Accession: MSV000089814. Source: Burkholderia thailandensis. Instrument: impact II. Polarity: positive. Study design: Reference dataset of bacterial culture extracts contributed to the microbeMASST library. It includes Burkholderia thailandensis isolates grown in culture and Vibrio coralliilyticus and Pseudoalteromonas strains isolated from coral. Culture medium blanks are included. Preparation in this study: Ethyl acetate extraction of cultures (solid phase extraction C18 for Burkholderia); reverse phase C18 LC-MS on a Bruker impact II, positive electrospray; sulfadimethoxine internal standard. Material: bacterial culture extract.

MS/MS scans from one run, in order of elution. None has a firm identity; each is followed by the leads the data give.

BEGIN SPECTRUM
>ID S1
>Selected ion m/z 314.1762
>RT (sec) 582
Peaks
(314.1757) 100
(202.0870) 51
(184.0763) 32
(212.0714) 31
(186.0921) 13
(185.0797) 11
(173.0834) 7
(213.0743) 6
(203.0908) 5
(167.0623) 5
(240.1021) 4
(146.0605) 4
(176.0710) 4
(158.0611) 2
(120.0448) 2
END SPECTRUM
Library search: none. Formula candidates: C19H24NO3+ 0.86. If C19H24NO3+: main product ions: 240.1021 C15H14NO2+, 212.0714 C13H10NO2+, 202.0870 C12H12NO2+, 186.0921 C12H12NO+, 184.0763 C12H10NO+, 176.0710 C10H10NO2+, 158.0611 C10H8NO+, 146.0605 C9H8NO+, 120.0448 C7H6NO+.

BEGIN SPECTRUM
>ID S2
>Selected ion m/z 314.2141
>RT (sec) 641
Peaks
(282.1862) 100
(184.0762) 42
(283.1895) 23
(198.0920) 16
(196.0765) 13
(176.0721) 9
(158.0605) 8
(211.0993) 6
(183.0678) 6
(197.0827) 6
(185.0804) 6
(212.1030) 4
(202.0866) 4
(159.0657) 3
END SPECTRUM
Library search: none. Formula candidates: C20H28NO2+ 0.63. The first would be C20H27NO2 as [M+H]+. If C20H28NO2+: assigned ions: 282.1862 C19H24NO+, 198.0920 C13H12NO+, 184.0762 C12H10NO+, 176.0721 C10H10NO2+, 158.0605 C10H8NO+. Losses from the precursor: CH4O to 282.1862.

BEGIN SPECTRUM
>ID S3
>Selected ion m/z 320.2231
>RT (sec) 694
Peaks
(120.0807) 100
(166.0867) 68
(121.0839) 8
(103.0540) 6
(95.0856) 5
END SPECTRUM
Likely Phe-C10:0, CCCCCCCCCC(=O)NC(Cc1ccccc1)C(=O)O (C19H29NO3, [M+H]+). (p = 0.78).
Structure candidates for C19H29NO3 [M+H]+, most likely first: Phe-C10:0, CCCCCCCCCC(=O)NC(Cc1ccccc1)C(=O)O, p=0.78; not listed, p=0.22
Peak assignments: 166.0867 C9H12NO2+ from *NC(Cc1ccccc1)C(=O)O; 120.0807 C8H10N+ phenylalanine immonium; 103.0540 C8H7+; 95.0856 C7H11+

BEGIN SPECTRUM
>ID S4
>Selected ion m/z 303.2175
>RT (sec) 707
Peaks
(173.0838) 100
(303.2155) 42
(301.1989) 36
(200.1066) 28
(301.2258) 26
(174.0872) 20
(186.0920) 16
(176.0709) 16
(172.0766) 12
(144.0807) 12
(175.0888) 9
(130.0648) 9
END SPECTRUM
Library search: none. No confident formula. Low-mass fragments fit 144.0807 C10H10N+, 130.0648 C9H8N+.

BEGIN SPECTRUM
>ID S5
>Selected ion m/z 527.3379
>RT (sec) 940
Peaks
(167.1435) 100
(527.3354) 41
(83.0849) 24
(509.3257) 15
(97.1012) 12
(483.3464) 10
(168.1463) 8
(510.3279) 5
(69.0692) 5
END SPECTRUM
Ion C32H47O6+, likely [M+H]+ of C32H46O6; structure open. (p = 0.75).
Peak assignments: 527.3354 C32H47O6+ (precursor); 509.3257 C32H45O5+; 483.3464 C31H47O4+; 167.1435 C11H19O+; 97.1012 C7H13+; 83.0849 C6H11+; 69.0692 C5H9+

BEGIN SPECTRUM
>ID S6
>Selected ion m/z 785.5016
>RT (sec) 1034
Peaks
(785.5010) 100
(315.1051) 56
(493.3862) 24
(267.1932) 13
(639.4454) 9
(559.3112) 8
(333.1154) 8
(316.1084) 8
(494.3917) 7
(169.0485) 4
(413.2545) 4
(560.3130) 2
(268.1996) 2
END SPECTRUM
Likely CCCCCCCCCCCC(CC(=O)O)OC(=O)CC(CCCCCCCCCCC)OC1OC(C)C(O)C(O)C1OC1OC(C)C(O)C(O)C1O or a close isomer (C40H74O13, [M+Na]+). Class: Fatty Acyls. (p = 0.72).
Structure candidates for C40H74O13 [M+Na]+, most likely first: CCCCCCCCCCCC(CC(=O)O)OC(=O)CC(CCCCCCCCCCC)OC1OC(C)C(O)C(O)C1OC1OC(C)C(O)C(O)C1O, p=0.72; not listed, p=0.28
Peak assignments: 785.5010 C40H74NaO13+ (precursor); 639.4454 C34H64NaO9+; 333.1154 C12H22NaO9+; 315.1051 C12H20NaO8+; 267.1932 C14H28NaO3+

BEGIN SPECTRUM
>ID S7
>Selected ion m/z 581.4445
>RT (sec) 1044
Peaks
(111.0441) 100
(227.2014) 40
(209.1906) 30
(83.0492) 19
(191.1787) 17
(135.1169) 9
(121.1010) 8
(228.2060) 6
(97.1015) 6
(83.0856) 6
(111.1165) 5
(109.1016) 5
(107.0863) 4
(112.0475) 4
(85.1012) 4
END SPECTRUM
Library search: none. Formula candidates: C34H61O7+ 0.68. The first would be C34H60O7 as [M+H]+. If C34H61O7+: fragment formulas: 227.2014 C14H27O2+, 209.1906 C14H25O+, 191.1787 C14H23+, 135.1169 C10H15+, 121.1010 C9H13+, 111.1165 C8H15+, 111.0441 C6H7O2+, 109.1016 C8H13+, 107.0863 C8H11+, 97.1015 C7H13+, 83.0856 C6H11+, 83.0492 C5H7O+.

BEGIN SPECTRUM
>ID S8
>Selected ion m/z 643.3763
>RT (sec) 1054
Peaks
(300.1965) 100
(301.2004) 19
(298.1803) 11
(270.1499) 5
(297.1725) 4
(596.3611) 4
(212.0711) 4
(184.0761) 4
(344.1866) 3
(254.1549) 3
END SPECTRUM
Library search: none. Formula candidates: C39H51N2O6+ 0.12.

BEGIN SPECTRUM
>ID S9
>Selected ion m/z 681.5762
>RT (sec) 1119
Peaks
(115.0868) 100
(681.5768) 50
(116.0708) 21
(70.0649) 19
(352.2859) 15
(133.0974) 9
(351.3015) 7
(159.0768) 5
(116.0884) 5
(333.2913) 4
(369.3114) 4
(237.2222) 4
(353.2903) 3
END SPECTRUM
Tentatively CCCCCCCCCCCCCC(CC(=O)NC(CCCN)C(=O)O)OC(=O)CC(O)CCCCCCCC1CC1CCCCCC or a related isomer (C40H76N2O6, [M+H]+). Class: Carboxylic acids and derivatives. (p = 0.53).
Structure candidates for C40H76N2O6 [M+H]+, most likely first: CCCCCCCCCCCCCC(CC(=O)NC(CCCN)C(=O)O)OC(=O)C(O)CCCCCCCCC1CC1CCCCCC, p=0.30; CCCCCCCCCCCCCC(CC(=O)NC(CCCN)C(=O)O)OC(=O)CC(O)CCCCCCCC1CC1CCCCCC, p=0.30; not listed, p=0.40
Peak assignments: 681.5768 C40H77N2O6+ (precursor); 369.3114 C21H41N2O3+; 352.2859 C21H38NO3+; 351.3015 C21H39N2O2+; 333.2913 C21H37N2O+; 159.0768 C6H11N2O3+; 133.0974 C5H13N2O2+; 116.0708 C5H10NO2+; 115.0868 C5H11N2O+; 70.0649 C4H8N+

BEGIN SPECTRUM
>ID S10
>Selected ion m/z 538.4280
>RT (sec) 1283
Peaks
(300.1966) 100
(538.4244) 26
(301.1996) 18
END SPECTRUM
Best ion formula, uncertain: C35H56NO3+. (p = 0.67).
Peak assignments: 538.4244 C35H56NO3+ (precursor); 300.1966 C19H26NO2+
